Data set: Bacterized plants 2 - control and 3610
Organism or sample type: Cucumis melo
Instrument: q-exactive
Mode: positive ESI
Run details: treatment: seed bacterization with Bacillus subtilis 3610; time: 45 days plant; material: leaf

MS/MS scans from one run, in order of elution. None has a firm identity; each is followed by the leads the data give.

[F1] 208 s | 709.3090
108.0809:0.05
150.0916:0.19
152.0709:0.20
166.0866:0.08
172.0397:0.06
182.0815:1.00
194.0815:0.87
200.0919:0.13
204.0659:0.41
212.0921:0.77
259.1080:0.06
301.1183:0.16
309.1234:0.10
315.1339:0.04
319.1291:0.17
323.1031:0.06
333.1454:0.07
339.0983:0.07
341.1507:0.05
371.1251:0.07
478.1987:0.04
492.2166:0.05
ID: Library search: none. Candidate ion formulas, none certain: C36H45N4O11+ (100% of fragment height). Fragments with one fitting formula: 166.0866 C9H12NO2+, 152.0709 C8H10NO2+, 150.0916 C9H12NO+, 108.0809 C7H10N+.

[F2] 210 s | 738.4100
95.0493:0.45 [C6H7O+]
97.0650:0.27 [C6H9O+]
105.0700:0.19 [C8H9+]
111.0806:0.25 [C7H11O+]
135.0807:0.24 [C9H11O+]
145.1014:0.26 [C11H13+]
149.0963:0.18 [C10H13O+]
159.1172:0.23 [C12H15+]
161.0965:0.33 [C11H13O+]
173.0965:0.53 [C12H13O+]
174.0998:0.19
175.1121:0.20 [C12H15O+]
187.1120:0.39 [C13H15O+]
189.1276:0.17 [C13H17O+]
215.1072:0.44 [C14H15O2+]
216.1104:0.23
233.1174:0.30 [C14H17O3+]
241.1589:0.17 [C17H21O+]
445.2735:0.19
463.2852:0.45
481.2955:1.00 [C30H41O5+]
625.3382:0.38 [C36H49O9+]
ID: Tentatively Cucurbitacin B 2-O-beta-D-glucoside, CC(=O)OC(C)(C)C=CC(=O)C(C)(O)C1C(O)CC2(C)C3CC=C4C(CC(OC5OC(CO)C(O)C(O)C5O)C(=O)C4(C)C)C3(C)C(=O)CC12C or a related isomer (C38H56O13, [M+NH4]+). Class: Steroids and steroid derivatives. This scan alone may not settle the call. Confidence 0.56.
Ranked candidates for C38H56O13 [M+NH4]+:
0.56 Cucurbitacin B 2-O-beta-D-glucoside, CC(=O)OC(C)(C)C=CC(=O)C(C)(O)C1C(O)CC2(C)C3CC=C4C(CC(OC5OC(CO)C(O)C(O)C5O)C(=O)C4(C)C)C3(C)C(=O)CC12C
0.04 CC(=O)OC(C)(C)C=CC(=O)C(C)(O)C1C(OC2OC(CO)C(O)C(O)C2O)CC2(C)C3CC=C4C(CC(O)C(=O)C4(C)C)C3(C)C(=O)CC12C
0.04 CC(=O)OC(C)(C)C=CC(=O)C(C)(O)C1C(O)CC2(C)C3CC=C4C(CC5OC6OC(CO)C(O)C(O)C6OC5(O)C4(C)C)C3(C)C(=O)CC12C
0.36 not listed

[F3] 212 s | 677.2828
150.0914:0.16 [C9H12NO+]
204.0653:0.08 [C11H10NO3+]
250.1069:0.04 [C13H16NO4+]
255.1148:0.05
259.1079:0.51 [C14H15N2O3+]
273.1245:0.04 [C15H17N2O3+]
287.1039:0.05 [C15H15N2O4+]
301.1185:0.93 [C16H17N2O4+]
305.1136:0.08 [C15H17N2O5+]
319.1291:1.00 [C16H19N2O5+]
337.1382:0.13
339.0975:0.06 [C18H15N2O5+]
353.1112:0.06
371.1249:0.30 [C19H19N2O6+]
520.2054:0.04
637.9586:0.04
ID: Tentative composition C35H41N4O10+. This scan alone may not settle the call. Confidence 0.87.

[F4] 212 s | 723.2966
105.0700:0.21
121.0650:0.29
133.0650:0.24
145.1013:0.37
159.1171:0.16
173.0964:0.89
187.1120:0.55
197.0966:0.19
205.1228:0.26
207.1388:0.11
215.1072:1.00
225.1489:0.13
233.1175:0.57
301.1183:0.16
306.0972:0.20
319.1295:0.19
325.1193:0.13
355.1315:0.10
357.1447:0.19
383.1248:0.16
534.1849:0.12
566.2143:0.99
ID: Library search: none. No formula scored well. Fragments with one fitting formula: 159.1171 C12H15+, 145.1013 C11H13+, 121.0650 C8H9O+, 105.0700 C8H9+.

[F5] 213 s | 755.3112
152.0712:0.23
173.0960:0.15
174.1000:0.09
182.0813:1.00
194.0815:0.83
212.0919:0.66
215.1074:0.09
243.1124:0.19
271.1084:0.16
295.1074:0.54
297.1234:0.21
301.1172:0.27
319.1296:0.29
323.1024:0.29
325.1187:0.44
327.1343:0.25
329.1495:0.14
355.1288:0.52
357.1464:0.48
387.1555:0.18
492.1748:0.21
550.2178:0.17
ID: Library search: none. No formula scored well. Fragments with one fitting formula: 152.0712 C8H10NO2+.

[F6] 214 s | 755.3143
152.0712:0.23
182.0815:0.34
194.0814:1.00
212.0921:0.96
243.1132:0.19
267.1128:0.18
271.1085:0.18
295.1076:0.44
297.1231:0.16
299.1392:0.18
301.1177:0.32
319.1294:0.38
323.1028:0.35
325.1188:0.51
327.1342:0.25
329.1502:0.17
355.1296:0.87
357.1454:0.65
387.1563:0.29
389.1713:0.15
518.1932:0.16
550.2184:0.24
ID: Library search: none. Candidate ion formulas, none certain: C37H47N4O13+ (100% of fragment height). Fragments with one fitting formula: 152.0712 C8H10NO2+.

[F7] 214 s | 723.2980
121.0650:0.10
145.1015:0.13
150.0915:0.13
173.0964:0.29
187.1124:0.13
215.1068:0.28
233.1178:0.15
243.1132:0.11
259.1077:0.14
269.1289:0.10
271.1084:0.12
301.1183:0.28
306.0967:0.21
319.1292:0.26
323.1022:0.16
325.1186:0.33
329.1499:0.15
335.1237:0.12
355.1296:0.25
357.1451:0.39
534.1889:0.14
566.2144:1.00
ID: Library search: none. Candidate ion formulas, none certain: C34H47N2O15+ (96% of fragment height). Fragments with one fitting formula: 150.0915 C9H12NO+, 145.1015 C11H13+, 121.0650 C8H9O+.

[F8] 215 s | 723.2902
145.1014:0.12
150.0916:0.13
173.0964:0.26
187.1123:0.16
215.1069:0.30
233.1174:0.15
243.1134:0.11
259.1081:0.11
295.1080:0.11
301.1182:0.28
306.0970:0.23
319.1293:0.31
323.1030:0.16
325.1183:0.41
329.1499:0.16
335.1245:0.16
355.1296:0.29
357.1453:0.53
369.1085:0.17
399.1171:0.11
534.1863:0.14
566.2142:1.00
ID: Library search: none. No formula scored well. Fragments with one fitting formula: 150.0916 C9H12NO+, 145.1014 C11H13+.
